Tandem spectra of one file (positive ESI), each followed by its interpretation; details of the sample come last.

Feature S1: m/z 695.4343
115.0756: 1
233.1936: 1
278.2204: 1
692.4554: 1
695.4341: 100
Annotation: Tentatively CCCCCCCCc1ccc(OCCOCCOCCOCCOCCOCCOCCOCCOCCOC(=O)CCC)cc1 (C36H64O11, [M+Na]+). Another ion of the same compound would help confirm this. Observed at 458 s.
Peak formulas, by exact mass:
695.4341 = C36H64NaO11+ (precursor)
115.0756 = C6H11O2+

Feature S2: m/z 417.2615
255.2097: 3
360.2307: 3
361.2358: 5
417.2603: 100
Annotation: Best ion formula, uncertain: C23H38NaO5+. Observed at 458 s.
Peak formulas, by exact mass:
417.2603 = C23H38NaO5+ (precursor)
361.2358 = C22H33O4+ (loss of CH5NaO)
255.2097 = C19H27+

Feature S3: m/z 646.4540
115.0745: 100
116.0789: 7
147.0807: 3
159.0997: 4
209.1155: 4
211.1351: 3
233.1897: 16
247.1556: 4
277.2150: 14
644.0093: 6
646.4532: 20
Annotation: Tentatively CCCCCCCCc1ccc(OCCOCCOCCOCCOCCOCCOCCOCCOC(=O)CCC)cc1 (C34H60O10, [M+NH4]+). Class: Benzene and substituted derivatives. Observed at 460 s.
Peak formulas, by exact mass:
646.4532 = C34H64NO10+ (precursor)
277.2150 = C18H29O2+
233.1897 = C16H25O+
115.0745 = C6H11O2+
Chance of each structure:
CCCCCCCCc1ccc(OCCOCCOCCOCCOCCOCCOCCOCCOC(=O)CCC)cc1 as [M+NH4]+, p=0.69
CCCCCCCCc1ccc(OCCOCCOCCOCCOCCOCCOCCOCCOCCOCCN)cc1 as [M+H]+, p=0.05
C=COCCOCCOCCOCCOCCOCCOCCOCCOCCOc1ccc(CCCCCCCC)cc1 as [M+NH4]+, p=0.05
other, p=0.21

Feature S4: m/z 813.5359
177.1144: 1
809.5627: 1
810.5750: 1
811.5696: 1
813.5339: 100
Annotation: Best ion formula, uncertain: C42H78NaO13+. Another ion of the same compound would help confirm this. Observed at 461 s.

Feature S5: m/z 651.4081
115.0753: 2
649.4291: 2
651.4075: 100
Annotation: Ion formula C34H60NaO10+; adduct and structure open. Another ion of the same compound would help confirm this. Observed at 462 s.

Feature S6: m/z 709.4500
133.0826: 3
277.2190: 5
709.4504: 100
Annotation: Ion formula C37H66NaO11+; adduct and structure open. Another ion of the same compound would help confirm this. Observed at 472 s.

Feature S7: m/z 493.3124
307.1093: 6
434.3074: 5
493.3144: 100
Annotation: Best ion formula, uncertain: C26H46NaO7+. Another ion of the same compound would help confirm this. Observed at 472 s.

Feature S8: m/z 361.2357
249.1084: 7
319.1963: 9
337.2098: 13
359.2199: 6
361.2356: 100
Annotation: Best ion formula, uncertain: C20H34NaO4+. A better scan would help confirm this. Observed at 478 s.

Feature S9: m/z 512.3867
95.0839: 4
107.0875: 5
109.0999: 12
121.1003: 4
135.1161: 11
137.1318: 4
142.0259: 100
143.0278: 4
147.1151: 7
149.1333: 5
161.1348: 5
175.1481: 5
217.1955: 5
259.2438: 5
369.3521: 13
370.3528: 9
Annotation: C29H55NO4P+; most likely C29H54NO4P as [M+H]+. No structure assigned. Class: Steroids and steroid derivatives. Observed at 486 s.
Peak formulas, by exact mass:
369.3521 = C27H45+
217.1955 = C16H25+
175.1481 = C13H19+
142.0259 = C2H9NO4P+
137.1318 = C10H17+
135.1161 = C10H15+
Chance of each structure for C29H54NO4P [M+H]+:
CC(C)CCCC(C)C1CCC2C3CCC4CC(OP(=O)(O)OCCN)CCC4(C)C3CCC12C (in silico), p=0.16
other, p=0.84

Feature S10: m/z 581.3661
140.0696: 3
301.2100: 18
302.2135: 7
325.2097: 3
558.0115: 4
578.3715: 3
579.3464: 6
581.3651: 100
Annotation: Best ion formula, uncertain: C30H54NaO9+. Another ion of the same compound would help confirm this. Observed at 492 s.

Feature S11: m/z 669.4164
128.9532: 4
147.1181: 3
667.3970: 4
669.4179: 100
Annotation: Best ion formula, uncertain: C34H62NaO11+. Another ion of the same compound would help confirm this. Observed at 497 s.

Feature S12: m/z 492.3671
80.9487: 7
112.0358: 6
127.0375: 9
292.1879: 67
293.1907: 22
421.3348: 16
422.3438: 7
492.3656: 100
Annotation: C27H51NNaO5+; most likely C27H51NO5 as [M+Na]+. No structure assigned. Class: Carboxylic acids and derivatives. Another ion of the same compound would help confirm this. Observed at 513 s.
Peak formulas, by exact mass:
492.3656 = C27H51NNaO5+ (precursor)
292.1879 = C15H27NNaO3+
112.0358 = C3H7NNaO2+

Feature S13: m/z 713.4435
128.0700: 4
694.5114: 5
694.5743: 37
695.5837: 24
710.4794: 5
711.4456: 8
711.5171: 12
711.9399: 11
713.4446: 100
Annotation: Best ion formula, uncertain: C36H66NaO12+. Another ion of the same compound would help confirm this. Observed at 514 s.

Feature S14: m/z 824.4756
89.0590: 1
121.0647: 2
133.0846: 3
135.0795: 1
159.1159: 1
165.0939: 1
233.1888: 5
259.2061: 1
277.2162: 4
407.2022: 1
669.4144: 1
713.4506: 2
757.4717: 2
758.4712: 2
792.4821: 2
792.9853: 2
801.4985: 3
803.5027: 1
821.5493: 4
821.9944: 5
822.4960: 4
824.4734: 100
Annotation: By mass alone: 121.0647 C8H9O+, 89.0590 C4H9O2+. Possible markers: 89.0590 (polyethylene glycol unit). Observed at 525 s.

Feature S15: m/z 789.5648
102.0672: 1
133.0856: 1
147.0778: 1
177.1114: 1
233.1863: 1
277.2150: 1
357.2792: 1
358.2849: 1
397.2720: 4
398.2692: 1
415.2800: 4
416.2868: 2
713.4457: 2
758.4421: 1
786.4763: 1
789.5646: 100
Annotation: Best ion formula, uncertain: C48H78NaO7+. Observed at 527 s.
Peak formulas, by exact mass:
789.5646 = C48H78NaO7+ (precursor)
415.2800 = C24H40NaO4+
357.2792 = C24H37O2+
277.2150 = C18H29O2+
233.1863 = C14H26NaO+
147.0778 = C8H12NaO+
Chance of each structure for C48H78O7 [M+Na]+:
CC(CCC(=O)O)C1CCC2C3C(O)CC4CC(OC(=O)CCC(C)C5CCC6C7CCC8CC(O)CCC8(C)C7CC(O)C56C)CCC4(C)C3CCC12C, p=0.30
CC(CCC(=O)OC1CCC2(C)C(C1)CC(O)C1C2CCC2(C)C(C(C)CCC(=O)O)CCC12)C1CCC2C3C(O)CC4CC(O)CCC4(C)C3CCC12C, p=0.05
CC(CCC(=O)OC1CCC2(C)C(CCC3C2CC(O)C2(C)C(C(C)CCC(=O)O)CCC32)C1)C1CCC2C3CCC4CC(O)CCC4(C)C3CC(O)C12C, p=0.05
CC(CCC(=O)OC1CC2CC(O)CCC2(C)C2CCC3(C)C(C(C)CCC(=O)O)CCC3C12)C1CCC2C3C(O)CC4CC(O)CCC4(C)C3CCC12C, p=0.04
other, p=0.56

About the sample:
Organism or sample type: Homo sapiens
Acquired on: maXis
Preparation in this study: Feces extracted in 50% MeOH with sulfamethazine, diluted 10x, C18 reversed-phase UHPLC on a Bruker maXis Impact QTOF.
Sample metadata: clinical group: HIV infection with opioid and methamphetamine addiction; method: C18 RP-UHPLC, Bruker maXis Impact; material: feces; extract: 50% methanol; treatment: with buffer
Study: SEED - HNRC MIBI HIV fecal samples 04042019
Keywords: CMI, SEED, HIV, fecal, Human
Repository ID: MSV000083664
